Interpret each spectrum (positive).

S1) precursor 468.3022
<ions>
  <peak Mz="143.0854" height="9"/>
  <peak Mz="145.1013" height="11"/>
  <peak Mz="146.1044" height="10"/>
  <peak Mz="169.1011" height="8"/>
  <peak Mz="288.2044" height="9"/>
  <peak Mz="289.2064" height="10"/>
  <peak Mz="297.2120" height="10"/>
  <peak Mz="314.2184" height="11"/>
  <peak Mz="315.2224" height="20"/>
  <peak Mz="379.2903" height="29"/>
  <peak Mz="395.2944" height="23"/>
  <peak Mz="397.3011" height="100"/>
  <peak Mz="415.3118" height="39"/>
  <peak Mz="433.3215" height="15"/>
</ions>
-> Fragments with one fitting formula: 169.1011 C13H13+, 145.1013 C11H13+, 143.0854 C11H11+. No formula scored well. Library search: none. It comes off at 331 s.

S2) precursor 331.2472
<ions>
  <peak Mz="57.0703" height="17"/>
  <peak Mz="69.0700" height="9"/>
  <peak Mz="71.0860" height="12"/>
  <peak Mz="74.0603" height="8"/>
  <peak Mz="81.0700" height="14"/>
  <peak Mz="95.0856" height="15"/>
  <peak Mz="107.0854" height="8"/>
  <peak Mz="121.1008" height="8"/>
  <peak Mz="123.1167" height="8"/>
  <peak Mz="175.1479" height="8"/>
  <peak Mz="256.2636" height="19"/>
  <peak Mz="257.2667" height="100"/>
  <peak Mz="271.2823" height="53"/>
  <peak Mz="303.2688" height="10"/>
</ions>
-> Ion formula probably C18H35O5+. Another ion of the same compound would help confirm this. Some main peaks are unassigned, so the spectrum may be mixed. It comes off at 368 s.

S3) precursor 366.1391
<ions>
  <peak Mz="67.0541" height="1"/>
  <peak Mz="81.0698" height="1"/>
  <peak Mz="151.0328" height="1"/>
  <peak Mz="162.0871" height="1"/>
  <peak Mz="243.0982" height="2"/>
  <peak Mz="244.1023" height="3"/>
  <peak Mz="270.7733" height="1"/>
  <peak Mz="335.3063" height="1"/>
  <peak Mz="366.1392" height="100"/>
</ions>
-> Ion formula probably C20H22NaO5+. The selected precursor is its M+1 isotope peak. It comes off at 396 s.

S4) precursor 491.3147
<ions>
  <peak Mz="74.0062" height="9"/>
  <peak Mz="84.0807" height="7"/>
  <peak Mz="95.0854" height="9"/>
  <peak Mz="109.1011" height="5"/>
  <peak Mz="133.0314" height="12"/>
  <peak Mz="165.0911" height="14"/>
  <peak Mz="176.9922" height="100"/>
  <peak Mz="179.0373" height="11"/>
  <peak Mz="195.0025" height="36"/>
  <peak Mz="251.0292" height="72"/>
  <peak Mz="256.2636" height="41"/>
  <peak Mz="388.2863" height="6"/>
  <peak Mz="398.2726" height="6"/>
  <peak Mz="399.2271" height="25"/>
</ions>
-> Ion formula probably C24H47N2O6S+. This scan alone may not settle the call. It comes off at 395 s.

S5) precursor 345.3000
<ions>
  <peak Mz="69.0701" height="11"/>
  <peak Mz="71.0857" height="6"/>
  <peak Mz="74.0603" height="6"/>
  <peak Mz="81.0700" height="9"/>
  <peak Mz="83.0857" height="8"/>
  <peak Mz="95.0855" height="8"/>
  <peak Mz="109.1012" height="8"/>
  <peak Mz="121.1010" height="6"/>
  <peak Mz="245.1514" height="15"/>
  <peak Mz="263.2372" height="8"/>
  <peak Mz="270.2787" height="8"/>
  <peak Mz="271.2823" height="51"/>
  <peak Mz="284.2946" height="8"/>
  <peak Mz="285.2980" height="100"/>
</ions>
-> Ion formula probably C20H41O4+. It comes off at 394 s.

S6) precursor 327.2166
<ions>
  <peak Mz="87.0441" height="33" annotation="C4H7O2+"/>
  <peak Mz="115.0389" height="33" annotation="C5H7O3+"/>
  <peak Mz="121.1011" height="58"/>
  <peak Mz="123.0804" height="39" annotation="C8H11O+"/>
  <peak Mz="137.0596" height="21" annotation="C8H9O2+"/>
  <peak Mz="143.0703" height="24" annotation="C7H11O3+"/>
  <peak Mz="151.0753" height="23" annotation="C9H11O2+"/>
  <peak Mz="171.1167" height="30" annotation="C13H15+"/>
  <peak Mz="175.1117" height="46" annotation="C12H15O+"/>
  <peak Mz="189.1271" height="29"/>
  <peak Mz="193.1221" height="100" annotation="C12H17O2+"/>
  <peak Mz="199.1115" height="28"/>
  <peak Mz="217.1223" height="100"/>
  <peak Mz="235.1328" height="90"/>
</ions>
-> Ion formula probably C18H31O5+. Another ion of the same compound would help confirm this. It comes off at 374 s.

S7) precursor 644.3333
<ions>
  <peak Mz="57.0703" height="45" annotation="C4H9+"/>
  <peak Mz="71.0857" height="25" annotation="C5H11+"/>
  <peak Mz="73.0649" height="11" annotation="C4H9O+"/>
  <peak Mz="85.1011" height="27" annotation="C6H13+"/>
  <peak Mz="87.0440" height="10" annotation="C4H7O2+"/>
  <peak Mz="89.0596" height="100"/>
  <peak Mz="97.1006" height="6" annotation="C7H13+"/>
  <peak Mz="99.1166" height="9" annotation="C7H15+"/>
  <peak Mz="112.9623" height="6"/>
  <peak Mz="117.0910" height="6" annotation="C6H13O2+"/>
  <peak Mz="133.0859" height="68"/>
  <peak Mz="177.1121" height="19"/>
  <peak Mz="310.8483" height="6"/>
  <peak Mz="644.3316" height="25" annotation="C32H51N3NaO7S+ precursor"/>
</ions>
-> Likely formula C32H51N3O7S ([M+Na]+, ion C32H51N3NaO7S+). Another ion of the same compound would help confirm this. It comes off at 403 s.

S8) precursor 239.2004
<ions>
  <peak Mz="55.0547" height="22" annotation="C4H7+"/>
  <peak Mz="69.0701" height="23" annotation="C5H9+"/>
  <peak Mz="81.0335" height="26" annotation="C5H5O+"/>
  <peak Mz="81.0699" height="32" annotation="C6H9+"/>
  <peak Mz="83.0856" height="46" annotation="C6H11+"/>
  <peak Mz="95.0854" height="56" annotation="C7H11+"/>
  <peak Mz="97.1012" height="24" annotation="C7H13+"/>
  <peak Mz="109.1011" height="40" annotation="C8H13+"/>
  <peak Mz="119.0855" height="21" annotation="C9H11+"/>
  <peak Mz="133.1011" height="25"/>
  <peak Mz="147.1166" height="23"/>
  <peak Mz="175.1479" height="100" annotation="C13H19+ (loss of C2H8O2)"/>
  <peak Mz="193.1221" height="26"/>
  <peak Mz="193.1586" height="45" annotation="C13H21O+ (loss of C2H6O)"/>
</ions>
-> A weak lead: FA 13:2 ethyl ester, C15H26O2, [M+H]+. It comes off at 416 s.

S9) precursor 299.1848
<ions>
  <peak Mz="57.0703" height="24" annotation="C4H9+"/>
  <peak Mz="69.0701" height="12" annotation="C5H9+"/>
  <peak Mz="71.0857" height="20" annotation="C5H11+"/>
  <peak Mz="81.0699" height="14" annotation="C6H9+"/>
  <peak Mz="85.1012" height="12" annotation="C6H13+"/>
  <peak Mz="95.0854" height="16" annotation="C7H11+"/>
  <peak Mz="129.0696" height="11" annotation="C10H9+"/>
  <peak Mz="147.0802" height="82" annotation="C10H11O+"/>
  <peak Mz="161.0959" height="52" annotation="C11H13O+"/>
  <peak Mz="165.0908" height="92" annotation="C10H13O2+"/>
  <peak Mz="179.1064" height="15" annotation="C11H15O2+"/>
  <peak Mz="189.0907" height="100"/>
  <peak Mz="207.1013" height="93"/>
  <peak Mz="253.1430" height="27" annotation="C14H21O4+ (loss of C2H6O)"/>
</ions>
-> Ion formula probably C16H27O5+. It comes off at 333 s.
Ranked candidates for C16H26O5 [M+H]+: CCOC(=O)CCC1CCCC(CCC(=O)OCC)C1=O, p=9%; CCOC(=O)CCCC=COC=CCCCC(=O)OCC (in silico), p=3%; other, p=88%

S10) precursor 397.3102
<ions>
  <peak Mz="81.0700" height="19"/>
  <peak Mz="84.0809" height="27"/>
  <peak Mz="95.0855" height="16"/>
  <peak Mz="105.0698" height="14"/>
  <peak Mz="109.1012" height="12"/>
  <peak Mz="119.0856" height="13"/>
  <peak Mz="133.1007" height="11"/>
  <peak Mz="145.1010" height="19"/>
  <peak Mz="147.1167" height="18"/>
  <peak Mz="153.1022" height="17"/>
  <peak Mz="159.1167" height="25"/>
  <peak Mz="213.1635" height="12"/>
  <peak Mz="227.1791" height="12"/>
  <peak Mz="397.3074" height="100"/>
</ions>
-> Fragments with one fitting formula: 159.1167 C12H15+, 153.1022 C8H13N2O+, 147.1167 C11H15+, 145.1010 C11H13+, 133.1007 C10H13+, 119.0856 C9H11+, 109.1012 C8H13+, 105.0698 C8H9+, 95.0855 C7H11+, 84.0809 C5H10N+, 81.0700 C6H9+. Commonly read as 84.0809 (lysine or pipecolate immonium), though other structures fit. No formula scored well. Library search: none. It comes off at 362 s.

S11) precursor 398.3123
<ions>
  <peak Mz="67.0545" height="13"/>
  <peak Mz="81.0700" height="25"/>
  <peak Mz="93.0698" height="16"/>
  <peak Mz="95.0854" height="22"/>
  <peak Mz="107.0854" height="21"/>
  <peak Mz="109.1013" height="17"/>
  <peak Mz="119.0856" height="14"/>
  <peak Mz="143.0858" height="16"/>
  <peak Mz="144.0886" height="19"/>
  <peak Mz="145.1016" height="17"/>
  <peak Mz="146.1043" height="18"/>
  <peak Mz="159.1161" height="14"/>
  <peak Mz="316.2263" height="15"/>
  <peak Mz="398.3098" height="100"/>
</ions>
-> Ion formula probably C27H41O2+. The selected precursor is its M+1 isotope peak. It comes off at 329 s.

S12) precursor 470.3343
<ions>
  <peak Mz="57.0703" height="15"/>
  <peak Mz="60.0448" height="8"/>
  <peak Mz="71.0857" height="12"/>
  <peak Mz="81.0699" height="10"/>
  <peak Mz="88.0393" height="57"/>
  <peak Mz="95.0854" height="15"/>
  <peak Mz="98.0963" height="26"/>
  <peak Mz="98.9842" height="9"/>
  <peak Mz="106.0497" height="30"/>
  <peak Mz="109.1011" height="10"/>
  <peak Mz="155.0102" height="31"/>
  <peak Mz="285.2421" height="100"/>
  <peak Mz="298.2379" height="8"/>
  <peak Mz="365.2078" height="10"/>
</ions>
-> Fragments with one fitting formula: 109.1011 C8H13+, 106.0497 C3H8NO3+, 98.0963 C6H12N+, 95.0854 C7H11+, 88.0393 C3H6NO2+, 81.0699 C6H9+, 71.0857 C5H11+, 60.0448 C2H6NO+, 57.0703 C4H9+. No formula scored well. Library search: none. It comes off at 328 s.

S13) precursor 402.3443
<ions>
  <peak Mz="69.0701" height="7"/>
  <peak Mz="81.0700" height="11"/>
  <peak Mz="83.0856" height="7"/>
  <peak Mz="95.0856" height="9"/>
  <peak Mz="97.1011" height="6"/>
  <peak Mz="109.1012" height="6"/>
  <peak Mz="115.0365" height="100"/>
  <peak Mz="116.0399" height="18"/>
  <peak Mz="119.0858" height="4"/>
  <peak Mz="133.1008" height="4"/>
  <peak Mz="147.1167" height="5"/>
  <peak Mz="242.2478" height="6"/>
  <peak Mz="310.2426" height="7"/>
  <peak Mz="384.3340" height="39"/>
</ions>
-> Ion formula probably C27H45O2+. The selected precursor is its M+1 isotope peak. It comes off at 363 s.

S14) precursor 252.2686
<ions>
  <peak Mz="55.0547" height="31" annotation="C4H7+"/>
  <peak Mz="67.0545" height="54" annotation="C5H7+"/>
  <peak Mz="69.0702" height="46" annotation="C5H9+"/>
  <peak Mz="81.0700" height="97" annotation="C6H9+"/>
  <peak Mz="82.0732" height="43"/>
  <peak Mz="83.0856" height="40" annotation="C6H11+"/>
  <peak Mz="95.0854" height="99" annotation="C7H11+"/>
  <peak Mz="96.0887" height="52"/>
  <peak Mz="97.1012" height="26" annotation="C7H13+"/>
  <peak Mz="109.1011" height="40" annotation="C8H13+"/>
  <peak Mz="110.1045" height="24"/>
  <peak Mz="123.1168" height="19" annotation="C9H15+"/>
  <peak Mz="234.2295" height="28"/>
  <peak Mz="252.2684" height="100" annotation="C17H34N+ precursor"/>
</ions>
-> Ion formula probably C17H34N+. It comes off at 358 s.

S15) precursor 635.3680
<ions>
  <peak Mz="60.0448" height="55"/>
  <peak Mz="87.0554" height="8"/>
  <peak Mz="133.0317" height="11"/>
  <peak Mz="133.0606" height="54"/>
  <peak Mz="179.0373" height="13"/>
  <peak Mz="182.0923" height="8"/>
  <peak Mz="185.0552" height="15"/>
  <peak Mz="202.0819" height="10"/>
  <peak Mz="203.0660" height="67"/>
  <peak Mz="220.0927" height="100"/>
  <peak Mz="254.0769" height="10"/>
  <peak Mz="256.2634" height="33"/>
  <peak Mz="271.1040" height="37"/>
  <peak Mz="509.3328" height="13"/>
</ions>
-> Fragments with one fitting formula: 87.0554 C3H7N2O+, 60.0448 C2H6NO+. No formula scored well. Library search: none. It comes off at 365 s.

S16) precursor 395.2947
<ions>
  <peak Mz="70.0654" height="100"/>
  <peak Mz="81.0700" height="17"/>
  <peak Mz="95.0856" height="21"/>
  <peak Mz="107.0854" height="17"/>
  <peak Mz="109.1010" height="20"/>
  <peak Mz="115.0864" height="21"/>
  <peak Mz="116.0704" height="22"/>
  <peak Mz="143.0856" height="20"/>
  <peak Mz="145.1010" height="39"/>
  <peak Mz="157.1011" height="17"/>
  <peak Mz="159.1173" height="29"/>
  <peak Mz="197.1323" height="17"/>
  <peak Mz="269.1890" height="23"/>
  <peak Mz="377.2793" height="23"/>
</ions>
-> Fragments with one fitting formula: 159.1173 C12H15+, 157.1011 C12H13+, 145.1010 C11H13+, 143.0856 C11H11+, 116.0704 C5H10NO2+, 115.0864 C5H11N2O+, 109.1010 C8H13+, 107.0854 C8H11+, 95.0856 C7H11+, 81.0700 C6H9+, 70.0654 C4H8N+. Commonly read as 70.0654 (proline immonium), though other structures fit. No formula scored well. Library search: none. It comes off at 352 s.

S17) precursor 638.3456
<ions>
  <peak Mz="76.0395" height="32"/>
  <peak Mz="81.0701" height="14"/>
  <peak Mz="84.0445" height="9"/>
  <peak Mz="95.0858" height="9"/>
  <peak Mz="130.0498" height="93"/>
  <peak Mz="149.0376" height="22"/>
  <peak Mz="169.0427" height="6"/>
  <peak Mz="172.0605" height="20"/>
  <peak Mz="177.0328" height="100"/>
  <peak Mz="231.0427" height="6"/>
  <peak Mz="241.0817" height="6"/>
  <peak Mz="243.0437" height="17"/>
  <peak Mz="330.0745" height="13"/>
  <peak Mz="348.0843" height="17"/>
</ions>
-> Fragments with one fitting formula: 172.0605 C7H10NO4+, 130.0498 C5H8NO3+, 95.0858 C7H11+, 84.0445 C4H6NO+, 81.0701 C6H9+, 76.0395 C2H6NO2+. No formula scored well. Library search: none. It comes off at 368 s.

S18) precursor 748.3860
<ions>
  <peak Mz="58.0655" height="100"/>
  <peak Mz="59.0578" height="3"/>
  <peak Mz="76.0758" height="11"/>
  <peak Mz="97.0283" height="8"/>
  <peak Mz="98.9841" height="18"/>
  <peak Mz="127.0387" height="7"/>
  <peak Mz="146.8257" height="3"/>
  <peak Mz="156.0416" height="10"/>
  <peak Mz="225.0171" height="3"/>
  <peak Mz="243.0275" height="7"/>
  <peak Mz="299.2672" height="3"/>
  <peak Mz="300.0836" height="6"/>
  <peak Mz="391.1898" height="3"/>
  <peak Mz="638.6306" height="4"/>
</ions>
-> Fragments with one fitting formula: 127.0387 C6H7O3+, 97.0283 C5H5O2+, 76.0758 C3H10NO+, 58.0655 C3H8N+. No formula scored well. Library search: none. It comes off at 326 s.

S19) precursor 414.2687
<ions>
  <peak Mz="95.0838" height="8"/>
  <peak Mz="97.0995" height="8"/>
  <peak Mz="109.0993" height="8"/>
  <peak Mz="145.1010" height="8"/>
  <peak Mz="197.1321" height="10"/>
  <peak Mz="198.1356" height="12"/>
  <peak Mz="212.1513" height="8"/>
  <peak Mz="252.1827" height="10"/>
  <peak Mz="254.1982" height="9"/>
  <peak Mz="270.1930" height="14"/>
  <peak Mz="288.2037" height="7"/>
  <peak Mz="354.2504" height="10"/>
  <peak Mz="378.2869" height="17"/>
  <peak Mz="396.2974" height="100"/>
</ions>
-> Fragments with one fitting formula: 145.1010 C11H13+. No formula scored well. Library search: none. It comes off at 329 s.

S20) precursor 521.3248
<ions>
  <peak Mz="57.0339" height="11" annotation="C3H5O+"/>
  <peak Mz="74.0061" height="16" annotation="C2H4NS+"/>
  <peak Mz="87.0264" height="9" annotation="C4H7S+"/>
  <peak Mz="107.0161" height="9" annotation="C3H7O2S+"/>
  <peak Mz="114.0371" height="9" annotation="C5H8NS+"/>
  <peak Mz="115.0212" height="12" annotation="C5H7OS+"/>
  <peak Mz="133.0316" height="27" annotation="C5H9O2S+"/>
  <peak Mz="150.0583" height="12" annotation="C5H12NO2S+"/>
  <peak Mz="157.0607" height="49" annotation="C6H9N2O3+"/>
  <peak Mz="179.0371" height="35" annotation="C6H11O4S+"/>
  <peak Mz="256.2634" height="100" annotation="C16H34NO+"/>
  <peak Mz="388.2873" height="12" annotation="C21H42NO3S+"/>
  <peak Mz="395.2901" height="12" annotation="C22H39N2O4+"/>
  <peak Mz="398.2725" height="13" annotation="C22H40NO3S+"/>
</ions>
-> Likely formula C25H48N2O7S ([M+H]+, ion C25H49N2O7S+). It comes off at 384 s.
Ranked candidates for C25H48N2O7S [M+H]+: CCCCCCCCCCCCCCCC(=O)NC(CSCC(O)CO)C(=O)NC(CO)C(=O)O, p=48%; CCCCCCCCCCCCCCCC(=O)OC(CO)CSCC(N)C(=O)NC(CO)C(=O)O, p=7%; CCCCCCCCCCCCCCCC(=O)OCC(O)CSCC(N)C(=O)NC(CO)C(=O)O, p=6%; other, p=39%

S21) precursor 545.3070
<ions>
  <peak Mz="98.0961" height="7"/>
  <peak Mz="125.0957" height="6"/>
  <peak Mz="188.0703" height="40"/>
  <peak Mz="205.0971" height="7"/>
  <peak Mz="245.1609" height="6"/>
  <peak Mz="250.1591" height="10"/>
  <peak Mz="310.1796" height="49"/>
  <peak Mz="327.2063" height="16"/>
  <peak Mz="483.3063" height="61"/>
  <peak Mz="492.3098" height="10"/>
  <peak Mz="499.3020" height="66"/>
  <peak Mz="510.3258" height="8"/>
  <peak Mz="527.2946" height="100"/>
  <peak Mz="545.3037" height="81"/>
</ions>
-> Neutral losses: CH2O2 to 499.3020. Fragments with one fitting formula: 125.0957 C8H13O+, 98.0961 C6H12N+. No formula scored well. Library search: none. It comes off at 325 s.

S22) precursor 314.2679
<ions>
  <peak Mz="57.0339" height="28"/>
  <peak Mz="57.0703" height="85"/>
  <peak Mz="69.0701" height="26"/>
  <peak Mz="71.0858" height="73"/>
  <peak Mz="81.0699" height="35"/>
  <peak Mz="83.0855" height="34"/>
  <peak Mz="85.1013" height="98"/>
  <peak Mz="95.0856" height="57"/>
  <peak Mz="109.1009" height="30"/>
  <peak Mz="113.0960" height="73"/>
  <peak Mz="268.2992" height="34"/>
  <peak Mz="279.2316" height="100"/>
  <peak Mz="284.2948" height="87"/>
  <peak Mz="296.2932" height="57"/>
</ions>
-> Neutral losses: H2O + NH3 to 279.2316. Fragments with one fitting formula: 113.0960 C7H13O+, 109.1009 C8H13+, 95.0856 C7H11+, 85.1013 C6H13+, 83.0855 C6H11+, 81.0699 C6H9+, 71.0858 C5H11+, 69.0701 C5H9+, 57.0703 C4H9+, 57.0339 C3H5O+. No formula scored well. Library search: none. It comes off at 404 s.

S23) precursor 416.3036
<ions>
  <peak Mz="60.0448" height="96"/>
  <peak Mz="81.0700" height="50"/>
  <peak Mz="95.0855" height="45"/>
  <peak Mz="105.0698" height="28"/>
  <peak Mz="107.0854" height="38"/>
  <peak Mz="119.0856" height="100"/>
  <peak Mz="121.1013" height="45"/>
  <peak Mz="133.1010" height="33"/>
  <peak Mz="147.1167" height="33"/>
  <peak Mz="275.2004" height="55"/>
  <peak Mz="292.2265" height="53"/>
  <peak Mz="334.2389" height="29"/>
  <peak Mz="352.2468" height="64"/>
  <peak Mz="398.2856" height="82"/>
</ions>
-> Fragments with one fitting formula: 147.1167 C11H15+, 133.1010 C10H13+, 119.0856 C9H11+, 107.0854 C8H11+, 105.0698 C8H9+, 95.0855 C7H11+, 81.0700 C6H9+, 60.0448 C2H6NO+. No formula scored well. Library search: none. It comes off at 323 s.

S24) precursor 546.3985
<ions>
  <peak Mz="57.0703" height="15" annotation="C4H9+"/>
  <peak Mz="71.0857" height="42" annotation="C5H11+"/>
  <peak Mz="85.1012" height="26" annotation="C6H13+"/>
  <peak Mz="87.0440" height="12" annotation="C4H7O2+"/>
  <peak Mz="89.0596" height="100"/>
  <peak Mz="121.0646" height="35" annotation="C8H9O+"/>
  <peak Mz="133.0858" height="62"/>
  <peak Mz="147.0803" height="10" annotation="C10H11O+"/>
  <peak Mz="165.0909" height="22" annotation="C10H13O2+"/>
  <peak Mz="177.1120" height="16"/>
  <peak Mz="209.1167" height="9" annotation="C12H17O3+"/>
  <peak Mz="247.2053" height="22" annotation="C17H27O+"/>
  <peak Mz="291.2315" height="27" annotation="C19H31O2+"/>
  <peak Mz="403.2328" height="11" annotation="C20H35O8+"/>
</ions>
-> [M+NH4]+ of C29H52O8; a weak lead is CCCCCCCCCc1ccc(OCCOCCOCCOCCOCCOCCOCCO)cc1 or something close to it. Class: Benzene and substituted derivatives. It comes off at 413 s.
Ranked candidates for C29H52O8 [M+NH4]+: CCCCCCCCCc1ccc(OCCOCCOCCOCCOCCOCCOCCO)cc1, p=22%; CCCCCCC(C)(C)c1ccc(OCCOCCOCCOCCOCCOCCOCCO)cc1, p=18%; other, p=60%

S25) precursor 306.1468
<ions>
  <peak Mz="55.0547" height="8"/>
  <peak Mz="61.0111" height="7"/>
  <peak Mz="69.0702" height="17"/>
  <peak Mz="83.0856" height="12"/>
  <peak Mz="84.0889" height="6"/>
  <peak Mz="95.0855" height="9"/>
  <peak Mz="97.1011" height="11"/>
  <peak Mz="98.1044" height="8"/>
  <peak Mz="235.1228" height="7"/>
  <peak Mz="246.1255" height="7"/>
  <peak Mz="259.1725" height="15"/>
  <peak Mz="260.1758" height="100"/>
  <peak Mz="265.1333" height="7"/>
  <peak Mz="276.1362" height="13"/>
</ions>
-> Neutral losses: CH2O to 276.1362. Fragments with one fitting formula: 97.1011 C7H13+, 95.0855 C7H11+, 83.0856 C6H11+, 69.0702 C5H9+, 55.0547 C4H7+. No formula scored well. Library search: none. It comes off at 358 s.

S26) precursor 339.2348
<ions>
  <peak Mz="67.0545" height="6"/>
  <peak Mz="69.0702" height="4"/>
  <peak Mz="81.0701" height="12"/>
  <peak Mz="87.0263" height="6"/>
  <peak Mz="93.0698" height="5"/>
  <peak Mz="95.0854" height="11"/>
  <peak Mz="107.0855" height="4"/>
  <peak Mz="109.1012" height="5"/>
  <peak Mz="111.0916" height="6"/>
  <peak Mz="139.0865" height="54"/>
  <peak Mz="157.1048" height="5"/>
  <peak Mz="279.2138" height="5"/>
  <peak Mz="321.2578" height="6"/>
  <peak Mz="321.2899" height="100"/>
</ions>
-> Fragments with one fitting formula: 139.0865 C7H11N2O+, 111.0916 C6H11N2+, 109.1012 C8H13+, 95.0854 C7H11+, 81.0701 C6H9+, 67.0545 C5H7+. No formula scored well. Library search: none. It comes off at 359 s.

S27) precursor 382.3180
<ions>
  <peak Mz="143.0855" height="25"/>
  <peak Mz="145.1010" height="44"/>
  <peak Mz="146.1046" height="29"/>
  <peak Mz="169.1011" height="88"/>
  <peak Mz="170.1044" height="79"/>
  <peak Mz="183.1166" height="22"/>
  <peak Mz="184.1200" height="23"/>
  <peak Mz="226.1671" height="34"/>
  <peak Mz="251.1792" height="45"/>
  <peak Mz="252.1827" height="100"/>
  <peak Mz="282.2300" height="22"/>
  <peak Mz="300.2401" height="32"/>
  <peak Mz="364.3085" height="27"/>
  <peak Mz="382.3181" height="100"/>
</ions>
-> Ion formula C27H41O+; adduct and structure open. The selected precursor is its M+1 isotope peak. It comes off at 340 s.

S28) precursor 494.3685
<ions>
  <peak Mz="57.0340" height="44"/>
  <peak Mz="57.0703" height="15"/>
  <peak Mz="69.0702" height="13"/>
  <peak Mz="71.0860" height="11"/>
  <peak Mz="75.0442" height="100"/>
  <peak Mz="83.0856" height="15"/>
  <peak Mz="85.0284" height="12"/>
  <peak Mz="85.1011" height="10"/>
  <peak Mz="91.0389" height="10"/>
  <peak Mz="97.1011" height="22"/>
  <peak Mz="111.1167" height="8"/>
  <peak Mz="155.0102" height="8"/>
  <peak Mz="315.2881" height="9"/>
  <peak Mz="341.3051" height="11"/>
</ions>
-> Candidate ion formulas, none certain: C25H52NO8+, score 0.81. Top candidate: [M+NH4]+ of C25H48O8. Under C25H52NO8+: assigned ions: 341.3051 C21H41O3+, 315.2881 C19H39O3+, 111.1167 C8H15+, 97.1011 C7H13+, 91.0389 C3H7O3+, 85.1011 C6H13+, 85.0284 C4H5O2+, 83.0856 C6H11+, 75.0442 C3H7O2+, 71.0860 C5H11+, 69.0702 C5H9+, 57.0703 C4H9+, 57.0340 C3H5O+. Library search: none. It comes off at 429 s.

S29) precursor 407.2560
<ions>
  <peak Mz="57.0340" height="1"/>
  <peak Mz="57.0704" height="3"/>
  <peak Mz="69.0702" height="3"/>
  <peak Mz="71.0859" height="2"/>
  <peak Mz="81.0700" height="3"/>
  <peak Mz="83.0856" height="2"/>
  <peak Mz="95.0854" height="4"/>
  <peak Mz="97.1011" height="2"/>
  <peak Mz="98.9841" height="34" annotation="H4O4P+"/>
  <peak Mz="109.1010" height="2"/>
  <peak Mz="123.1167" height="1"/>
  <peak Mz="127.0154" height="2"/>
  <peak Mz="155.0103" height="85" annotation="C3H8O5P+"/>
  <peak Mz="183.0416" height="100" annotation="C5H12O5P+"/>
</ions>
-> Ion formula probably C20H40O6P+. This scan alone may not settle the call. It comes off at 393 s.

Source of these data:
Source given for the study: environmental samples
MS platform: Q Exactive
Method: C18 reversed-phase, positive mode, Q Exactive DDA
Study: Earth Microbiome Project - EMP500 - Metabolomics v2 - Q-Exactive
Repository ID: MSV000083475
